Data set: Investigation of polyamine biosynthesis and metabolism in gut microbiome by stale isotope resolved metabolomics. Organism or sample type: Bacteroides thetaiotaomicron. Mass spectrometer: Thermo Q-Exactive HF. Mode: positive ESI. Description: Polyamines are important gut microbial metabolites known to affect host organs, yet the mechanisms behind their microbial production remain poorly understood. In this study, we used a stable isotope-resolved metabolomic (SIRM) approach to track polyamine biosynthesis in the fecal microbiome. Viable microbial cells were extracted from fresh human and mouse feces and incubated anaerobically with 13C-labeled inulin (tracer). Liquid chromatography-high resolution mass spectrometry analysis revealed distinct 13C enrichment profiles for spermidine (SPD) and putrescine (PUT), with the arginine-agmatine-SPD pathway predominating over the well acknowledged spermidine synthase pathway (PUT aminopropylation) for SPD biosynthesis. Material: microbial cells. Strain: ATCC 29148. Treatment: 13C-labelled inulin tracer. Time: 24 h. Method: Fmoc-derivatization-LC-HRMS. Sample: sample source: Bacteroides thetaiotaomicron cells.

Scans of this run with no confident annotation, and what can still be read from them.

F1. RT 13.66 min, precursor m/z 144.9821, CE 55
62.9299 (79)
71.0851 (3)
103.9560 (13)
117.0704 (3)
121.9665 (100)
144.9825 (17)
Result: Reads as inorganic or metal-containing ion. Estimated probability 0.80.

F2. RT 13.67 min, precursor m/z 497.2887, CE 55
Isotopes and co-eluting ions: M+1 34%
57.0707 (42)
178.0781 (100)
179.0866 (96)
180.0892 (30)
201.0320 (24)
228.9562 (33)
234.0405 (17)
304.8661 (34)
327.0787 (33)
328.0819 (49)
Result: C25H46KO7+; most likely C25H46O7 as [M+K]+. No structure assigned. Another ion of the same compound would help confirm this. Estimated probability 0.88.
Peaks: 201.0320 C10H10KO2+ | 179.0866 C14H11+ | 178.0781 C14H10+• | 57.0707 C4H9+

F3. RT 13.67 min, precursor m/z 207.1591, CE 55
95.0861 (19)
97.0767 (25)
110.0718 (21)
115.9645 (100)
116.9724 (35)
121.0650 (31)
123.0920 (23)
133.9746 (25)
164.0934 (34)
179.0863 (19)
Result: Small ions: 123.0920 C7H11N2+, 110.0718 C5H8N3+, 97.0767 C5H9N2+. Often a marker: 110.0718 (histidine immonium); isomers are possible. No formula scored well. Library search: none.

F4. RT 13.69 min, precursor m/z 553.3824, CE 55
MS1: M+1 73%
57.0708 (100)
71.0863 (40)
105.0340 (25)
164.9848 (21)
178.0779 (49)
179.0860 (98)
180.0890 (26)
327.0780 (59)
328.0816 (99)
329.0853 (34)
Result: Small ions: 71.0863 C5H11+. No formula scored well. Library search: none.

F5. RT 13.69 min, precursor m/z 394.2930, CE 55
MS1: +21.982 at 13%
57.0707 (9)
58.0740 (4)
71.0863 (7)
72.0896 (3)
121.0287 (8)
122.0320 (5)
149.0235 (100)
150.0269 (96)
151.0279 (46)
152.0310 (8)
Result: Small ions: 149.0235 C8H5O3+, 71.0863 C5H11+. Often a marker: 149.0235 (phthalate); isomers are possible. No formula scored well. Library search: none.

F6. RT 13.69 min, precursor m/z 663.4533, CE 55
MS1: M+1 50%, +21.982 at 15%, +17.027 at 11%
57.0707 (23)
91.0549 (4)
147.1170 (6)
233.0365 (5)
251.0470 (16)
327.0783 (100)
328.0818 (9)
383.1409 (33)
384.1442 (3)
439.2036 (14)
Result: C42H64O4P+; most likely C42H63O4P as [M+H]+. No structure assigned.

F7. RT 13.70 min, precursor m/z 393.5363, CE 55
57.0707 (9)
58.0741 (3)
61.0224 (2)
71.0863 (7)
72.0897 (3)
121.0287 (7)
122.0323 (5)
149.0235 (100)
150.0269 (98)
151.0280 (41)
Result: Small ions: 149.0235 C8H5O3+, 71.0863 C5H11+. Often a marker: 149.0235 (phthalate); isomers are possible. No formula scored well. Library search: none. The spectrum may be mixed.

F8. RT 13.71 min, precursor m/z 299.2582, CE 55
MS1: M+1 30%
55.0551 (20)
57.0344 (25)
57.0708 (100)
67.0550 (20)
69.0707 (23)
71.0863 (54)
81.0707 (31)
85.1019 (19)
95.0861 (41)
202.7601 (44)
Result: A weak lead: MG 15:0, C18H36O4, [M+H-H2O]+. Estimated probability 0.51.
Peaks: 95.0861 C7H11+ | 85.1019 C6H13+ | 81.0707 C6H9+ | 71.0863 C5H11+ | 69.0707 C5H9+ | 67.0550 C5H7+ | 57.0708 C4H9+ | 57.0344 C3H5O+ | 55.0551 C4H7+

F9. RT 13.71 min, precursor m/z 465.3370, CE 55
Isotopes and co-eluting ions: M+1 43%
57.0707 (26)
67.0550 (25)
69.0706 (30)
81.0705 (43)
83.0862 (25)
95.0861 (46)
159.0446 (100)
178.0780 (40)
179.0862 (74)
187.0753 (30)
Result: Small ions: 95.0861 C7H11+, 83.0862 C6H11+, 81.0705 C6H9+, 69.0706 C5H9+, 67.0550 C5H7+. No formula scored well. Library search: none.

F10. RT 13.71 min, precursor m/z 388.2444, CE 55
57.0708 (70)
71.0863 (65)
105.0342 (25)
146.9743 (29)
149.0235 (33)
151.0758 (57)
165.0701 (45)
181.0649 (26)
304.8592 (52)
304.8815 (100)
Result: Small ions: 149.0235 C8H5O3+, 71.0863 C5H11+. Often a marker: 149.0235 (phthalate); isomers are possible. No formula scored well. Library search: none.

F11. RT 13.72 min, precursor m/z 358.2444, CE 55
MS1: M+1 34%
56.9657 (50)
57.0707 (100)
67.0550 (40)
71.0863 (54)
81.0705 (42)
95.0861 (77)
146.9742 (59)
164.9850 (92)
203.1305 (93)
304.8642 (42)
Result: Small ions: 95.0861 C7H11+, 81.0705 C6H9+. No formula scored well. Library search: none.

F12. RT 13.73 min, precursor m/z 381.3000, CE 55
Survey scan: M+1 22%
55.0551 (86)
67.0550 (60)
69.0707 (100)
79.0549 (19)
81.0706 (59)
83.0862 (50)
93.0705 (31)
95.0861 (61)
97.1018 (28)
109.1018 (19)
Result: Tentative composition C23H41O4+.
Peaks: 109.1018 C8H13+ | 97.1018 C7H13+ | 95.0861 C7H11+ | 93.0705 C7H9+ | 83.0862 C6H11+ | 81.0706 C6H9+ | 79.0549 C6H7+ | 69.0707 C5H9+ | 67.0550 C5H7+ | 55.0551 C4H7+

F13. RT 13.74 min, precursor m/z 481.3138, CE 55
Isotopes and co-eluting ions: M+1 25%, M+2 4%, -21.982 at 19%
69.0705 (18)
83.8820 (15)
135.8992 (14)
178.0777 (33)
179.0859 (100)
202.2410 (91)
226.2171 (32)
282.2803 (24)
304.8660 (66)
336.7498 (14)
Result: Composition C25H46NaO7+; not identified further. Another ion of the same compound would help confirm this. Much of the strong signal is not assigned to this ion.

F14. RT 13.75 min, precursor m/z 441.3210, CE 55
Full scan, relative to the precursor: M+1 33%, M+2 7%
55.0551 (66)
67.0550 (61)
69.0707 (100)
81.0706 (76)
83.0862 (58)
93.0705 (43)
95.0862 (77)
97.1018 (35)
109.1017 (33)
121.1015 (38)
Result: C25H45O6+; most likely C25H44O6 as [M+H]+. No structure assigned. Estimated probability 0.83.
Peaks: 121.1015 C9H13+ | 109.1017 C8H13+ | 97.1018 C7H13+ | 95.0862 C7H11+ | 93.0705 C7H9+ | 83.0862 C6H11+ | 81.0706 C6H9+ | 69.0707 C5H9+ | 67.0550 C5H7+ | 55.0551 C4H7+

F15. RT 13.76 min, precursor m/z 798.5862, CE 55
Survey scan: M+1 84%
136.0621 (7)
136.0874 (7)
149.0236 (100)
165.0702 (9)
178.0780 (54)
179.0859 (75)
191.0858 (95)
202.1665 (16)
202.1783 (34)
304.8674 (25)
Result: Small ions: 149.0236 C8H5O3+, 136.0874 C7H10N3+, 136.0621 C5H6N5+. Often a marker: 149.0236 (phthalate); isomers are possible. No formula scored well. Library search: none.

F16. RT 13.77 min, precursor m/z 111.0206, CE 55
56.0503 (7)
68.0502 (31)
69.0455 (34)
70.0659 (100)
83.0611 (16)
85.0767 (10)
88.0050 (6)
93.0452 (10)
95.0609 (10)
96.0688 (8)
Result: No formula scored well. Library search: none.

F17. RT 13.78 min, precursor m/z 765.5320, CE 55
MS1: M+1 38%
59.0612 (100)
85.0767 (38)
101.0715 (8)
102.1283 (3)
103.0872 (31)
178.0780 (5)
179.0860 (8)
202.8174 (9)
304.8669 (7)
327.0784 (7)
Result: Small ions: 103.0872 C4H11N2O+, 101.0715 C4H9N2O+, 85.0767 C4H9N2+. No formula scored well. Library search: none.

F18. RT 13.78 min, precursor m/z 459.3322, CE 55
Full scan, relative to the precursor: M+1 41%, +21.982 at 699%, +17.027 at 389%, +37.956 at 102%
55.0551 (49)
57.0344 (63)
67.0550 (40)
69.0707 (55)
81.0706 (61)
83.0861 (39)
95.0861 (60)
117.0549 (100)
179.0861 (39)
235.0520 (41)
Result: Tentative composition C25H47O7+. Another ion of the same compound would help confirm this. Estimated probability 0.80.
Peaks: 179.0861 C14H11+ | 117.0549 C5H9O3+ | 95.0861 C7H11+ | 83.0861 C6H11+ | 81.0706 C6H9+ | 69.0707 C5H9+ | 67.0550 C5H7+ | 57.0344 C3H5O+ | 55.0551 C4H7+

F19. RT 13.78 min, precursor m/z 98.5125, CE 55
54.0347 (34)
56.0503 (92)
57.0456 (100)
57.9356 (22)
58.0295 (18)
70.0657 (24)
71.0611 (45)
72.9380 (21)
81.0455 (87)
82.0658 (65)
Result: No formula scored well. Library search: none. The spectrum may be mixed.

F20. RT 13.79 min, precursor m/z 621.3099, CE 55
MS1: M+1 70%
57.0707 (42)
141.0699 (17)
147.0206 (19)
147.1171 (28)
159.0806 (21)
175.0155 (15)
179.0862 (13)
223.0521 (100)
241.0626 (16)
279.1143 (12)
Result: Tentatively CC(C)(C)c1ccc(OP2OCC3(CO2)COP(=O)(Oc2ccc(C(C)(C)C)cc2C(C)(C)C)OC3)c(C(C)(C)C)c1 or a related isomer (C33H50O7P2, [M+H]+). Estimated probability 0.50.
Peaks: 241.0626 C11H14O4P+ | 223.0521 C11H12O3P+ | 179.0862 C14H11+ | 175.0155 C6H8O4P+ | 159.0806 C11H11O+ | 147.1171 C11H15+ | 147.0206 C5H8O3P+ | 141.0699 C11H9+ | 57.0707 C4H9+
Candidates for C33H50O7P2 [M+H]+, with the chance of each: 0.17 CC(C)(C)c1ccc(OP2OCC3(CO2)COP(=O)(Oc2ccc(C(C)(C)C)cc2C(C)(C)C)OC3)c(C(C)(C)C)c1 | 0.03 CC(C)(C)c1ccc(OP2(=O)OCC3(CO2)COP(=O)(c2ccc(C(C)(C)C)cc2C(C)(C)C)OC3)c(C(C)(C)C)c1 (in silico) | 0.80 none of these

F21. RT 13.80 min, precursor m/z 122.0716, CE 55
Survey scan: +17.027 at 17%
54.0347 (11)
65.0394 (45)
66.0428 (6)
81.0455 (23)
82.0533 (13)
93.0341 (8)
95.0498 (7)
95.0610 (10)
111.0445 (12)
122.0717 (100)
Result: Tentative composition C6H8N3+. Estimated probability 0.66.
Peaks: 122.0717 precursor | 95.0610 C5H7N2+ | 81.0455 C4H5N2+ | 65.0394 C5H5+ | 54.0347 C3H4N+

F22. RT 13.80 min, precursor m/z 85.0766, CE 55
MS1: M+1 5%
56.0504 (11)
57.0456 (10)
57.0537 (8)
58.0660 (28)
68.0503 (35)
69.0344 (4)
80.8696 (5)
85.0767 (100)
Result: C4H9N2+; most likely C4H8N2 as [M+H]+. No structure assigned. Estimated probability 0.84.
Peaks: 85.0767 precursor | 68.0503 C4H6N+ | 58.0660 C3H8N+ | 57.0456 C2H5N2+ | 56.0504 C3H6N+

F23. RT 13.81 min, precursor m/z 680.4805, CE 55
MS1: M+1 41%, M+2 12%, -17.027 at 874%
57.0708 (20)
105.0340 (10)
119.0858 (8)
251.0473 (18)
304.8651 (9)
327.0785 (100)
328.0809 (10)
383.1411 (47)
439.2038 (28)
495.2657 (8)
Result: C42H67NO4P+; most likely C42H63O4P as [M+NH4]+. No structure assigned. Likely class: Organic phosphoric acids and derivatives. Estimated probability 0.81.
Peaks: 439.2038 C26H32O4P+ | 383.1411 C22H24O4P+ | 327.0785 C18H16O4P+ | 251.0473 C12H12O4P+ | 119.0858 C9H11+ | 105.0340 C7H5O+ | 57.0708 C4H9+
Candidates for C42H63O4P [M+NH4]+, with the chance of each: 0.24 Tris(2,4-di-tert-butylphenyl)phosphate, CC(C)(C)c1ccc(OP(=O)(Oc2ccc(C(C)(C)C)cc2C(C)(C)C)Oc2ccc(C(C)(C)C)cc2C(C)(C)C)c(C(C)(C)C)c1 | 0.04 tris[2-(2,4,4-trimethylpentan-2-yl)phenyl] phosphate, CC(C)(C)CC(C)(C)c1ccccc1OP(=O)(Oc1ccccc1C(C)(C)CC(C)(C)C)Oc1ccccc1C(C)(C)CC(C)(C)C | 0.03 tris[4-(2,4,4-trimethylpentan-2-yl)phenyl] phosphate, CC(C)(C)CC(C)(C)c1ccc(OP(=O)(Oc2ccc(C(C)(C)CC(C)(C)C)cc2)Oc2ccc(C(C)(C)CC(C)(C)C)cc2)cc1 | 0.69 none of these

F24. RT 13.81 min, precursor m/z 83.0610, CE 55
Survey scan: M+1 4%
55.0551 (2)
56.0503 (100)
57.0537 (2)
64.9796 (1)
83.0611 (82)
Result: C4H7N2+; most likely C4H6N2 as [M+H]+. No structure assigned. Estimated probability 0.83.
Peaks: 83.0611 precursor | 56.0503 C3H6N+
Candidates for C4H6N2 [M+H]+, with the chance of each: 0.29 Fomepizole, Cc1cn[nH]c1 | 0.08 4-methylimidazole, Cc1cnc[nH]1 | 0.08 1-Methylimidazole, Cn1ccnc1 | 0.04 2-Methylimidazole, Cc1ncc[nH]1 | 0.51 none of these

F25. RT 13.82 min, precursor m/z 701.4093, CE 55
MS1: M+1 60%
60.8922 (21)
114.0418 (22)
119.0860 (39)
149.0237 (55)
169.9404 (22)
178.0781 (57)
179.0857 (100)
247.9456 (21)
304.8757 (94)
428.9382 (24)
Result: Tentative composition C42H63KO4P+. Another ion of the same compound would help confirm this.

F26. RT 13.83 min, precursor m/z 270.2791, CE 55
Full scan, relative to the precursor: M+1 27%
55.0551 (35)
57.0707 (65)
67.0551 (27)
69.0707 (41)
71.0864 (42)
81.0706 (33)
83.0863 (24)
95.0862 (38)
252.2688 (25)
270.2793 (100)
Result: C17H36NO+; most likely C17H35NO as [M+H]+. No structure assigned. Estimated probability 0.70.
Peaks: 270.2793 precursor | 252.2688 C17H34N+ | 95.0862 C7H11+ | 83.0863 C6H11+ | 81.0706 C6H9+ | 71.0864 C5H11+ | 69.0707 C5H9+ | 67.0551 C5H7+ | 57.0707 C4H9+ | 55.0551 C4H7+
Candidates for C17H35NO [M+H]+, with the chance of each: 0.25 1-deoxymethyl-3-dehydrosphinganine, CCCCCCCCCCCCCCCC(=O)CN | 0.75 none of these

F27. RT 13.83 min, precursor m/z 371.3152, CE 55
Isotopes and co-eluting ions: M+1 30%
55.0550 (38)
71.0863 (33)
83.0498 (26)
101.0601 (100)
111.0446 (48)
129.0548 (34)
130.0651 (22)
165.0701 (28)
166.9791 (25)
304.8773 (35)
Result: Tentative composition C22H43O4+. Estimated probability 0.61.
Peaks: 129.0548 C6H9O3+ | 111.0446 C6H7O2+ | 101.0601 C5H9O2+ | 83.0498 C5H7O+ | 71.0863 C5H11+ | 55.0550 C4H7+

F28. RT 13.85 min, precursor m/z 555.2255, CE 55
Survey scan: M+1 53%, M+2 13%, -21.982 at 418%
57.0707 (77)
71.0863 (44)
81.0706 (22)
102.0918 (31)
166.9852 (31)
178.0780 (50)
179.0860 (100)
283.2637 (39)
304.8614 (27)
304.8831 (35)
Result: C34H32N2NaO4+; most likely C34H32N2O4 as [M+Na]+. No structure assigned. Another ion of the same compound would help confirm this. Estimated probability 0.87.
Peaks: 179.0860 C14H11+ | 178.0780 C14H10+• | 102.0918 C5H12NO+ | 81.0706 C6H9+ | 71.0863 C5H11+ | 57.0707 C4H9+

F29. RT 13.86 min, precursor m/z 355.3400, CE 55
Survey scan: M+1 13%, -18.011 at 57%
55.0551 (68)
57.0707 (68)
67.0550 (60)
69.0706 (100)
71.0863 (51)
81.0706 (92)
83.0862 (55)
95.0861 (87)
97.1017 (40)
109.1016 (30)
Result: C22H44NO2+; most likely C22H40O2 as [M+NH4]+. No structure assigned. What was isolated is the M+1 isotope of that ion. Estimated probability 0.79.

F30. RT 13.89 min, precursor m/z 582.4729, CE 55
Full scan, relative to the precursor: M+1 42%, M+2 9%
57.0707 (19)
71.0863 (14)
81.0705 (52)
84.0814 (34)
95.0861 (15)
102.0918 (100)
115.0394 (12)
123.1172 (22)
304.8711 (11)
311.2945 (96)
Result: Tentative composition C34H64NO6+. Estimated probability 0.81.
Peaks: 123.1172 C9H15+ | 115.0394 C5H7O3+ | 102.0918 C5H12NO+ | 95.0861 C7H11+ | 84.0814 C5H10N+ | 81.0705 C6H9+ | 71.0863 C5H11+ | 57.0707 C4H9+

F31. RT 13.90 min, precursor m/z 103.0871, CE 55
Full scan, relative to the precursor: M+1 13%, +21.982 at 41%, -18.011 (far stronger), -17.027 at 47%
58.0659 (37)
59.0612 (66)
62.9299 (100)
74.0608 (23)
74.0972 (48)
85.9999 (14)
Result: Tentative composition C4H11N2O+.

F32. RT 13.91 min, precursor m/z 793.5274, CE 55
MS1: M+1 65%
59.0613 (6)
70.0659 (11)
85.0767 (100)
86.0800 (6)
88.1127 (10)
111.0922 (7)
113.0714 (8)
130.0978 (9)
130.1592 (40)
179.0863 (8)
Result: Small ions: 130.1592 C8H20N+, 130.0978 C5H12N3O+, 113.0714 C5H9N2O+, 111.0922 C6H11N2+, 88.1127 C5H14N+, 85.0767 C4H9N2+, 70.0659 C4H8N+. No formula scored well. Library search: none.

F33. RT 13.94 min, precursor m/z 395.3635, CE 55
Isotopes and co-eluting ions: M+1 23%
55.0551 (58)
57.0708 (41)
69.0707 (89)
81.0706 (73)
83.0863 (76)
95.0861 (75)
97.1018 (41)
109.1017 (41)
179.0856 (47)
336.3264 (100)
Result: Tentative composition C24H47N2O2+. Another ion of the same compound would help confirm this. Estimated probability 0.87.
Peaks: 109.1017 C8H13+ | 97.1018 C7H13+ | 95.0861 C7H11+ | 83.0863 C6H11+ | 81.0706 C6H9+ | 69.0707 C5H9+ | 57.0708 C4H9+ | 55.0551 C4H7+

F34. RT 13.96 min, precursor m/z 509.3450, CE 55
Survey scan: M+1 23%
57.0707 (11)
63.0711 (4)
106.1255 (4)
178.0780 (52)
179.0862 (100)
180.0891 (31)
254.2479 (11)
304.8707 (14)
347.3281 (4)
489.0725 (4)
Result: Tentative composition C32H46NO4+. What was isolated is the M+1 isotope of that ion. Estimated probability 0.67.
